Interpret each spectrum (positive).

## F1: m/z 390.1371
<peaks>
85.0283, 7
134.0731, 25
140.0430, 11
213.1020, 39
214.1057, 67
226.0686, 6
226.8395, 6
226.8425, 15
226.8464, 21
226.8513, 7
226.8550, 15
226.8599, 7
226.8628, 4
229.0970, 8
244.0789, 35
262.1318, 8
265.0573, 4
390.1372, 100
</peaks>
Ion formula probably C14H25NNaO10+. This scan alone may not settle the call. CE 30.
Assigned peaks: 85.0283: C4H5O2+; 134.0731: C9H10O+•; 214.1057: C8H17NNaO4+; 226.0686: C8H13NNaO5+; 244.0789: C8H15NNaO6+; 390.1372: C14H25NNaO10+ precursor
Chance of each structure for C14H25NO10 [M+Na]+: CC(=O)NC1C(OC2OC(C)C(O)C(O)C2O)OC(CO)C(O)C1O, p=26%; CC(=O)NC1C(O)OC(CO)C(O)C1OC1OC(C)C(O)C(O)C1O, p=7%; not listed, p=67%

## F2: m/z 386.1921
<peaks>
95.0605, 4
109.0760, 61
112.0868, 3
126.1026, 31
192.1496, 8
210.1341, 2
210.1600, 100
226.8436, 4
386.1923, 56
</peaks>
Formula candidates: C17H28N3O7+, score 0.80. Top candidate: [M+H]+ of C17H27N3O7. If C17H28N3O7+: assigned ions: 210.1600 C11H20N3O+, 192.1496 C11H18N3+, 126.1026 C6H12N3+, 109.0760 C6H9N2+, 95.0605 C5H7N2+. Mass differences fit C6H8O6 to 210.1600. CE 30.

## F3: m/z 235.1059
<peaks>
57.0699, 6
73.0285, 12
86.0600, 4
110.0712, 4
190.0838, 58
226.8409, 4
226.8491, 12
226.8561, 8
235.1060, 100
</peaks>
Mass differences fit CH3NO to 190.0838. Low-mass fragments fit 110.0712 C5H8N3+, 86.0600 C4H8NO+, 73.0285 C3H5O2+, 57.0699 C4H9+. CE 30.

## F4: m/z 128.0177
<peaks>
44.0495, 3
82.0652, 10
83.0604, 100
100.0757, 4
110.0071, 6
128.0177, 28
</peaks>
No confident match or formula. CE 30.

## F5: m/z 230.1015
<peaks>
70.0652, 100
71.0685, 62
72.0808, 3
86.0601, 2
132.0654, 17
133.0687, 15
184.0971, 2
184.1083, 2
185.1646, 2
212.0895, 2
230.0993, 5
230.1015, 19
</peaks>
Low-mass fragments fit 132.0654 C5H10NO3+, 70.0652 C4H8N+. Often a marker: 70.0652 (proline immonium); isomers are possible. CE 30.

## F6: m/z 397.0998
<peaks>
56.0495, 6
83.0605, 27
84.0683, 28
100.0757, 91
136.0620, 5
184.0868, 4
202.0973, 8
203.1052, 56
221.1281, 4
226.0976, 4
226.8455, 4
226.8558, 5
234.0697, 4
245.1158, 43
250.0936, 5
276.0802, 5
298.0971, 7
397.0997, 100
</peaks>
Ion formula probably C18H18N2NaO7+. This ion alone may not settle the call. CE 30.
Assigned peaks: 56.0495: C3H6N+; 83.0605: C4H7N2+; 100.0757: C5H10NO+; 397.0997: C18H18N2NaO7+ precursor

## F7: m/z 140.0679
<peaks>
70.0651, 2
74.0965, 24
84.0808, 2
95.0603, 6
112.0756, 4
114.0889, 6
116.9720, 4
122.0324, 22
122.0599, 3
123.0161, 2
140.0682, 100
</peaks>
Low-mass fragments fit 95.0603 C5H7N2+, 84.0808 C5H10N+, 70.0651 C4H8N+. CE 30.

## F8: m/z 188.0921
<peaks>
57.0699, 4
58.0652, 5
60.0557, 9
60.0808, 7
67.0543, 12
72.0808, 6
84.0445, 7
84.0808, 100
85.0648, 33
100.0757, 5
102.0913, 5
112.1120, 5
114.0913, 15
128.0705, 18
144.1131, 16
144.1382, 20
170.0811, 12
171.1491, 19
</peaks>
Ion formula probably C8H14NO4+. This scan alone may not settle the call. CE 30.
Assigned peaks: 57.0699: C4H9+; 58.0652: C3H8N+; 60.0808: C3H10N+; 67.0543: C5H7+; 72.0808: C4H10N+; 84.0445: C4H6NO+; 84.0808: C5H10N+; 85.0648: C5H9O+; 100.0757: C5H10NO+; 102.0913: C5H12NO+; 114.0913: C6H12NO+; 128.0705: C6H10NO2+; 170.0811: C8H12NO3+

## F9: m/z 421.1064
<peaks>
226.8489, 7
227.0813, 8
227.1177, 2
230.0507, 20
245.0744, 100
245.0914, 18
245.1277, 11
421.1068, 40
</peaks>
Formula candidates: C19H21N2O7S+, score 0.79. Top candidate: [M+H]+ of C19H20N2O7S. If C19H21N2O7S+: fragments: 245.1277 C14H17N2O2+, 245.0914 C13H13N2O3+, 245.0744 C13H13N2OS+, 227.0813 C13H11N2O2+. Mass differences fit C6H8O6 to 245.0744. CE 30.

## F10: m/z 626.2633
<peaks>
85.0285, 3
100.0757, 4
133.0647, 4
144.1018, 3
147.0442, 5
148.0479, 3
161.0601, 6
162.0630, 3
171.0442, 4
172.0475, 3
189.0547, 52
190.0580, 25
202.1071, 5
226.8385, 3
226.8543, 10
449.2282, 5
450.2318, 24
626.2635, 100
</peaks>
Mass differences fit C6H8O6 to 450.2318. Low-mass fragments fit 144.1018 C7H14NO2+, 100.0757 C5H10NO+, 85.0285 C4H5O2+. CE 30.

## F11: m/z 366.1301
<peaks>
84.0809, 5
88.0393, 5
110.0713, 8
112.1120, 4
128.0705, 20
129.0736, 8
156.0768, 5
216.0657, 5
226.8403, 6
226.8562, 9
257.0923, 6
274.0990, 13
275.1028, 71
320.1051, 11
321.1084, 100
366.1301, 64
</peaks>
Mass differences fit CH3NO to 321.1084. Low-mass fragments fit 156.0768 C6H10N3O2+, 128.0705 C6H10NO2+, 110.0713 C5H8N3+. CE 30.

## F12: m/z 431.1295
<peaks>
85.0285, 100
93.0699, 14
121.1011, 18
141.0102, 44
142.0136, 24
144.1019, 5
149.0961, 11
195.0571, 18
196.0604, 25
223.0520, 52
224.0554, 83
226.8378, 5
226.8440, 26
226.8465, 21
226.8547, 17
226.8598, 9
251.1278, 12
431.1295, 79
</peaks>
Low-mass fragments fit 149.0961 C10H13O+, 144.1019 C7H14NO2+, 142.0136 C5H4NO4+, 121.1011 C9H13+, 93.0699 C7H9+, 85.0285 C4H5O2+. CE 30.

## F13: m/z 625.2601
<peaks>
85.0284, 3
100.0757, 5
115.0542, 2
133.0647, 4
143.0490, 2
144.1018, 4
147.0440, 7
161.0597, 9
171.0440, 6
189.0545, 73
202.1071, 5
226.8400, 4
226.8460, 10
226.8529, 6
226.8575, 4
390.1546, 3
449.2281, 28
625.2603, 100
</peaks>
Formula candidates: C29H41N2O13+, score 0.24. Mass differences fit C6H8O6 to 449.2281. Low-mass fragments fit 144.1018 C7H14NO2+, 100.0757 C5H10NO+. CE 30.

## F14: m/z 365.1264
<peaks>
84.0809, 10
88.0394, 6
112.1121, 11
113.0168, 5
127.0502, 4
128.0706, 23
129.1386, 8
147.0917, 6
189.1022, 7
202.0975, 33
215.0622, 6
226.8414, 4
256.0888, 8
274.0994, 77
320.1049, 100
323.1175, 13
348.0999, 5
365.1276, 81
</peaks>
Mass differences fit CH3NO to 320.1049. Low-mass fragments fit 147.0917 C9H11N2+, 129.1386 C7H17N2+, 128.0706 C6H10NO2+, 112.1121 C7H14N+, 88.0394 C3H6NO2+, 84.0809 C5H10N+. CE 30.

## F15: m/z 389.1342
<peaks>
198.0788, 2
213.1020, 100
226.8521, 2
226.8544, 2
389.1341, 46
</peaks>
Ion formula probably C19H21N2O7+. CE 30.
Assigned peaks: 213.1020: C13H13N2O+; 389.1341: C19H21N2O7+ precursor

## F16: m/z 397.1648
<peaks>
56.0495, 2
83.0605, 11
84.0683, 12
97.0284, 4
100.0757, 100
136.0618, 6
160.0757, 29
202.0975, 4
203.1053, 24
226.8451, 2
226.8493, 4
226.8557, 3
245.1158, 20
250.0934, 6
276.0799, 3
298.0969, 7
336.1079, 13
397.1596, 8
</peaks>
Likely CC(=O)NCCC[S+](C)CC1OC(n2cnc3c(N)ncnc32)C(O)C1O (C16H25N6O4S, [M]+). This scan alone may not settle the call. CE 30.
Assigned peaks: 83.0605: C4H7N2+; 100.0757: C5H10NO+ from *CCCNC(C)=O; 136.0618: C5H6N5+ protonated adenine; 160.0757: C10H10NO+; 203.1053: C11H13N3O+•; 245.1158: C13H15N3O2+•; 250.0934: C10H12N5O3+ from *CC1OC(n2cnc3c(N)ncnc32)C(O)C1O; 298.0969: C11H16N5O3S+
Chance of each structure for C16H25N6O4S [M]+: CC(=O)NCCC[S+](C)CC1OC(n2cnc3c(N)ncnc32)C(O)C1O, p=70%; not listed, p=30%

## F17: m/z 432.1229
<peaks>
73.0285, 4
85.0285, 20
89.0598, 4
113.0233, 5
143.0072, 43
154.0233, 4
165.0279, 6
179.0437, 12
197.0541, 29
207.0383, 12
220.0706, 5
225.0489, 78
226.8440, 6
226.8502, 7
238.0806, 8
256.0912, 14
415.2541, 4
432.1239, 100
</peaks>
Mass differences fit C6H8O6 to 256.0912. Low-mass fragments fit 113.0233 C5H5O3+, 89.0598 C4H9O2+, 85.0285 C4H5O2+. CE 30.

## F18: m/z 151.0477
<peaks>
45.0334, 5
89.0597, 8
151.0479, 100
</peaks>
Composition C5H8N2NaO2+; not identified further. This ion alone may not settle the call. CE 30.

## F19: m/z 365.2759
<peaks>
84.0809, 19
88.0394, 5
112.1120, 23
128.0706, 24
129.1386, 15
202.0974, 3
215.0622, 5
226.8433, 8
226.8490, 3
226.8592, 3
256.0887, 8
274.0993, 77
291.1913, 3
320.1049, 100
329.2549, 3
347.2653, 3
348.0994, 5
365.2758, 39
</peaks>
Composition C16H37N4O5+; not identified further. This scan alone may not settle the call. CE 30.

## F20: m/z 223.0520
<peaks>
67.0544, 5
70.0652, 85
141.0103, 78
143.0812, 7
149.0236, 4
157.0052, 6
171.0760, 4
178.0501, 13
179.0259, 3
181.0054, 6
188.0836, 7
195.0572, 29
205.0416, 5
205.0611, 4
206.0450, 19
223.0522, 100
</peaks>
Mass differences fit CO to 195.0572. Low-mass fragments fit 70.0652 C4H8N+, 67.0544 C5H7+. Often a marker: 70.0652 (proline immonium); isomers are possible. CE 30.

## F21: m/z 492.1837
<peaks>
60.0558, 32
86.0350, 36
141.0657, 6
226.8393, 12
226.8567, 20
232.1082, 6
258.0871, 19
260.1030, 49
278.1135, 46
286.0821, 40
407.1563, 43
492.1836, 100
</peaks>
Formula candidates: C20H26N7O8+, score 0.25. Low-mass fragments fit 141.0657 C6H9N2O2+. CE 30.

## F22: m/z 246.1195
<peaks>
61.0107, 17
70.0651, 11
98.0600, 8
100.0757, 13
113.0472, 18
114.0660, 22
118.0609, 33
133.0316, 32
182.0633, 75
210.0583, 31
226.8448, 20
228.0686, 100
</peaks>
Low-mass fragments fit 114.0660 C4H8N3O+, 100.0757 C5H10NO+, 98.0600 C5H8NO+, 70.0651 C4H8N+. CE 30.

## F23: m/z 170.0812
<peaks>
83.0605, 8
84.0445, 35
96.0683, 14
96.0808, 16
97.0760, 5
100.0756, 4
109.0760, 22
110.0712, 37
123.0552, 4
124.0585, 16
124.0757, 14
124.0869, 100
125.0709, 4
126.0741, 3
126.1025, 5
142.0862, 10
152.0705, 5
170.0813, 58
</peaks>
Composition C8H12NO3+; not identified further. Possibly formed in the source. CE 30.

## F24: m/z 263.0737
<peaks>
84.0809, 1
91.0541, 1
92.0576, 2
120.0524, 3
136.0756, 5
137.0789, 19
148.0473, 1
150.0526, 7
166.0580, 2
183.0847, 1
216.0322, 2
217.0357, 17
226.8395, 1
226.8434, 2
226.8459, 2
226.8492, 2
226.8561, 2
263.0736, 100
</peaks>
Low-mass fragments fit 91.0541 C7H7+, 84.0809 C5H10N+. CE 30.

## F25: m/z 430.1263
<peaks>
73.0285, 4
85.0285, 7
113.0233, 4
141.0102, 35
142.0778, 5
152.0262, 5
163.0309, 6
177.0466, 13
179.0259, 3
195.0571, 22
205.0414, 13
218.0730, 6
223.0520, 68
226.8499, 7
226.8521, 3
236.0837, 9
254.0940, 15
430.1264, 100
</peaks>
Likely formula C19H24ClNO8 ([M+H]+, ion C19H25ClNO8+). This scan alone may not settle the call. CE 30.
Assigned peaks: 73.0285: C3H5O2+; 85.0285: C4H5O2+; 113.0233: C5H5O3+; 141.0102: C7H6ClO+; 152.0262: C8H7ClN+; 163.0309: C10H8Cl+; 177.0466: C11H10Cl+; 179.0259: C10H8ClO+; 195.0571: C11H12ClO+; 205.0414: C12H10ClO+; 218.0730: C13H13ClN+; 223.0520: C12H12ClO2+; 236.0837: C13H15ClNO+; 254.0940: C13H17ClNO2+; 430.1264: C19H25ClNO8+ precursor
Chance of each structure for C19H24ClNO8 [M+H]+: CNC1(c2ccccc2Cl)CCCC(OC2OC(C(=O)O)C(O)C(O)C2O)C1=O (in silico), p=11%; not listed, p=89%
